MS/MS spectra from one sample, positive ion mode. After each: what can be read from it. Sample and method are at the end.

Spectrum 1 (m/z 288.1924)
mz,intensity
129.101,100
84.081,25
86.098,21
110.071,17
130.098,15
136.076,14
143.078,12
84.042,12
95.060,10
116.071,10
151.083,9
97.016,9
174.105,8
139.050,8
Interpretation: Low-mass fragments fit 110.071 C5H8N3+, 95.060 C5H7N2+, 84.081 C5H10N+. It comes off at 174 s.

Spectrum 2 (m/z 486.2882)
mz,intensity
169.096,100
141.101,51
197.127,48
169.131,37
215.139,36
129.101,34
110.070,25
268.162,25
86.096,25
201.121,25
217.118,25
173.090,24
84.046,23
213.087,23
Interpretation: Low-mass fragments fit 141.101 C7H13N2O+, 110.070 C5H8N3+, 86.096 C5H12N+. It comes off at 170 s.

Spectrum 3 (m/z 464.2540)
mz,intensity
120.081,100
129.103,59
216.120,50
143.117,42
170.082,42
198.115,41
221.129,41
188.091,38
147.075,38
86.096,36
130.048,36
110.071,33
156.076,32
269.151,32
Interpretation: Low-mass fragments fit 156.076 C6H10N3O2+, 147.075 C5H11N2O3+, 143.117 C7H15N2O+, 120.081 C8H10N+, 110.071 C5H8N3+, 86.096 C5H12N+. It comes off at 177 s.

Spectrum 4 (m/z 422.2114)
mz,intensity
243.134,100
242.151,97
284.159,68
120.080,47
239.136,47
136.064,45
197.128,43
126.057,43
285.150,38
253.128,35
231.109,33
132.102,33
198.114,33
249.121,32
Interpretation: Low-mass fragments fit 132.102 C6H14NO2+, 120.080 C8H10N+. It comes off at 146 s.

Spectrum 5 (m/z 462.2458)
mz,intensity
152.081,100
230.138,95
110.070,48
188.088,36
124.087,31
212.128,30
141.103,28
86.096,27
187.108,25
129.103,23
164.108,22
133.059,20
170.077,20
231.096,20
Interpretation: Low-mass fragments fit 152.081 C7H10N3O+, 110.070 C5H8N3+, 86.096 C5H12N+. It comes off at 150 s.

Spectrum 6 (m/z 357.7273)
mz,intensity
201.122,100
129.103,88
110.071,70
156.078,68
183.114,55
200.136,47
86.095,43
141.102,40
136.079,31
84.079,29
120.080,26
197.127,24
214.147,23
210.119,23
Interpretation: Low-mass fragments fit 141.102 C7H13N2O+, 120.080 C8H10N+, 86.095 C5H12N+. It comes off at 214 s.

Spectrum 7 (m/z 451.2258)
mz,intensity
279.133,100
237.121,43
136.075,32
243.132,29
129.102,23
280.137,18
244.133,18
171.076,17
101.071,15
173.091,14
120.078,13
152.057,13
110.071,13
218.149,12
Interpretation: Low-mass fragments fit 173.091 C7H13N2O3+, 136.075 C8H10NO+, 129.102 C6H13N2O+, 110.071 C5H8N3+, 101.071 C4H9N2O+. It comes off at 157 s.

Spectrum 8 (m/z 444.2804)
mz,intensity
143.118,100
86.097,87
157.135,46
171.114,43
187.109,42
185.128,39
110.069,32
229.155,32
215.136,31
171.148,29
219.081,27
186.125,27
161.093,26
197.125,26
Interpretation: Low-mass fragments fit 143.118 C7H15N2O+. It comes off at 198 s.

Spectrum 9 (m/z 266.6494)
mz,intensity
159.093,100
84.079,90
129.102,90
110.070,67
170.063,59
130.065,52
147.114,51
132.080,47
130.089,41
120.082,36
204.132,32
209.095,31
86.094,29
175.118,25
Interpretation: No annotation. It comes off at 209 s.

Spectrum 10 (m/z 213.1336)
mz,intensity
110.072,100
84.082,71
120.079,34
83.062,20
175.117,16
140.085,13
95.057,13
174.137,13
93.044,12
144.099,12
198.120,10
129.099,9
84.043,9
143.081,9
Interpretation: Low-mass fragments fit 143.081 C6H11N2O2+, 93.044 C5H5N2+. It comes off at 211 s.

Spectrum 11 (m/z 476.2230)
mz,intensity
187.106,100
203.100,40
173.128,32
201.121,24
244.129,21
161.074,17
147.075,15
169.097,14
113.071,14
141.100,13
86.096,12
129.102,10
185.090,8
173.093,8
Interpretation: Low-mass fragments fit 147.075 C5H11N2O3+, 129.102 C6H13N2O+, 113.071 C5H9N2O+, 86.096 C5H12N+. It comes off at 152 s.

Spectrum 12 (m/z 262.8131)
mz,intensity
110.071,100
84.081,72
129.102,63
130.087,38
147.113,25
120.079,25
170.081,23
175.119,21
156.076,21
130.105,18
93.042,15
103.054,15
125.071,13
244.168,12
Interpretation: No confident match or formula. It comes off at 217 s.

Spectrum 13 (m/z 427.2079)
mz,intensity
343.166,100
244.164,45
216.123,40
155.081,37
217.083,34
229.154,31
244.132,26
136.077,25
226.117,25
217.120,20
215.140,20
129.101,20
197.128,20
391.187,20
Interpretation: Precursor loses 2 H2O to 391.187. Low-mass fragments fit 129.101 C6H13N2O+. It comes off at 170 s.

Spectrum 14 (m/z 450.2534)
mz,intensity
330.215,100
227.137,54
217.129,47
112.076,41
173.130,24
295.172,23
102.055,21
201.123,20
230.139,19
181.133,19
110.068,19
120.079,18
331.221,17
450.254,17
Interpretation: Not annotated. It comes off at 141 s.

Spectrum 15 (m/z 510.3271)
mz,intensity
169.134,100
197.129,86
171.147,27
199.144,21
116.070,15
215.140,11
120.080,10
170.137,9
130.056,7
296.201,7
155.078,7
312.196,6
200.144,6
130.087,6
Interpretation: Low-mass fragments fit 120.080 C8H10N+, 116.070 C5H10NO2+. It comes off at 198 s.

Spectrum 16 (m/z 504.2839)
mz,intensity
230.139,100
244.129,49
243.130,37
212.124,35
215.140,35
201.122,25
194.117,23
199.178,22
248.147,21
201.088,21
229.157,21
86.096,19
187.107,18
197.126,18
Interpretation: Low-mass fragments fit 86.096 C5H12N+. It comes off at 197 s.

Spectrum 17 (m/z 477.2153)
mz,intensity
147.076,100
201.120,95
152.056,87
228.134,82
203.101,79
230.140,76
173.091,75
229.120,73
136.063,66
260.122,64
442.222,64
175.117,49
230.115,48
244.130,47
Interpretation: Low-mass fragments fit 173.091 C7H13N2O3+, 147.076 C5H11N2O3+. It comes off at 145 s.

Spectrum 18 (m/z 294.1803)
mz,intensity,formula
84.081,100,C5H10N+
120.082,71,
110.072,48,
129.103,34,
159.092,32,
132.080,26,C9H10N+
147.113,21,C6H15N2O2+
112.087,20,C5H10N3+
130.067,18,
130.085,18,C6H12NO2+
185.101,17,
175.118,17,
156.079,17,
170.062,16,
Interpretation: C15H24N3O3+; most likely C15H23N3O3 as [M+H]+. No structure assigned. Likely class: Carboxylic acids and derivatives. Confidence 0.79. It comes off at 205 s.
Candidates for C15H23N3O3 [M+H]+, with the chance of each: phenylalanyllysine, NCCCCC(NC(=O)C(N)Cc1ccccc1)C(=O)O (0.17) | Lysylphenylalanine, NCCCCC(N)C(=O)NC(Cc1ccccc1)C(=O)O (0.10) | other (0.73)

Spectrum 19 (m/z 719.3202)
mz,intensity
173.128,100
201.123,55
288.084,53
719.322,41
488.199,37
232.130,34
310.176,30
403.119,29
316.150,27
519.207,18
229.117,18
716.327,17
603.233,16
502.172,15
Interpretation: Unknown. It comes off at 175 s.

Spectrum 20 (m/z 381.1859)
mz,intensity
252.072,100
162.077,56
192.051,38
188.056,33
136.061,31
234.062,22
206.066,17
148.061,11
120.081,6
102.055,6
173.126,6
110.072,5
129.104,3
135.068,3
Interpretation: Low-mass fragments fit 148.061 C6H6N5+, 102.055 C4H8NO2+. It comes off at 141 s.

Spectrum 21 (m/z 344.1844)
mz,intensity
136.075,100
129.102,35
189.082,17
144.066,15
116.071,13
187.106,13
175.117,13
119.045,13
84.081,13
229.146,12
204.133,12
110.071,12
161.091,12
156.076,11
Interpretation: Tentative composition C20H26NO4+. It comes off at 153 s.

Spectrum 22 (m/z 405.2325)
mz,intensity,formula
173.128,100,C8H17N2O2+
201.123,20,C9H17N2O3+
86.096,16,C5H12N+
174.132,9,
173.095,9,C12H13O+
110.071,8,C5H8N3+
185.162,8,
129.103,7,
116.070,7,C5H10NO2+
143.118,6,C7H15N2O+
128.108,6,
113.071,5,C5H9N2O+
186.126,5,C13H16N+
102.051,5,
Interpretation: C17H33N4O7+; most likely C17H32N4O7 as [M+H]+. No structure assigned. Confidence 0.71. It comes off at 157 s.

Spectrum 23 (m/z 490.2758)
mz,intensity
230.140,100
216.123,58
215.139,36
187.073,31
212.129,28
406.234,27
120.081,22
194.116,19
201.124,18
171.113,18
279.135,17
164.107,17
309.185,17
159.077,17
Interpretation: No confident match or formula. It comes off at 180 s.

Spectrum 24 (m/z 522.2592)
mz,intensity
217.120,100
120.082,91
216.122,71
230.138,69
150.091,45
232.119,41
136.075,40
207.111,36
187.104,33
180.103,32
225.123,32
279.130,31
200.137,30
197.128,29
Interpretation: Low-mass fragments fit 150.091 C9H12NO+, 136.075 C8H10NO+. It comes off at 185 s.

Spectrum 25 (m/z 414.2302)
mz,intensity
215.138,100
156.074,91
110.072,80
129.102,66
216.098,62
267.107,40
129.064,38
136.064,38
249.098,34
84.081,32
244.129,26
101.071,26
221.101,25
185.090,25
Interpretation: Low-mass fragments fit 129.102 C6H13N2O+, 101.071 C4H9N2O+, 84.081 C5H10N+. It comes off at 149 s.

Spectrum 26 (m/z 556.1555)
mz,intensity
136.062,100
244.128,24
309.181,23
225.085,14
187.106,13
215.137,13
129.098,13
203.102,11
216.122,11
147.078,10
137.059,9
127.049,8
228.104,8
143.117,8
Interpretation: Low-mass fragments fit 143.117 C7H15N2O+, 127.049 C5H7N2O2+. It comes off at 154 s.

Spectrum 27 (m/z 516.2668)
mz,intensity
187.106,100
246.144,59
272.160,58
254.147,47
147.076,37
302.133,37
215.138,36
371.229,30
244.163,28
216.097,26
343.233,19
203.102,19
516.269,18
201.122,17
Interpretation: Low-mass fragments fit 147.076 C5H11N2O3+. It comes off at 164 s.

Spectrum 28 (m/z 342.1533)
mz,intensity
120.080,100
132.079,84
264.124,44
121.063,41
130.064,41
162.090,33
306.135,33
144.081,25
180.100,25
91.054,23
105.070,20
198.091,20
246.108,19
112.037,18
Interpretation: Precursor loses C6H10O5 to 180.100, C6H12O6 to 162.090. Low-mass fragments fit 144.081 C10H10N+, 130.064 C9H8N+, 120.080 C8H10N+, 105.070 C8H9+, 91.054 C7H7+. It comes off at 161 s.

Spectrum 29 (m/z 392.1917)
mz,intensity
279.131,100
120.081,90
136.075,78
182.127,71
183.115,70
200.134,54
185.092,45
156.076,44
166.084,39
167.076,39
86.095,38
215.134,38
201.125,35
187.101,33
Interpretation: Low-mass fragments fit 156.076 C6H10N3O2+, 136.075 C8H10NO+, 120.081 C8H10N+. It comes off at 186 s.

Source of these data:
Organism or sample type: Mus musculus
MS platform: maXis
Health: healthy
Background: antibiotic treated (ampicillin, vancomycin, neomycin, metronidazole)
Extract: methanol-water (7:3)
Material: duodenum
Method: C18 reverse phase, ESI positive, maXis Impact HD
Treatment: gavage of Glycocholic acid
Project: Antibiotic Mice All Tissue
Tags: Antibiotics, Bile Acids, Mice tissue
Repository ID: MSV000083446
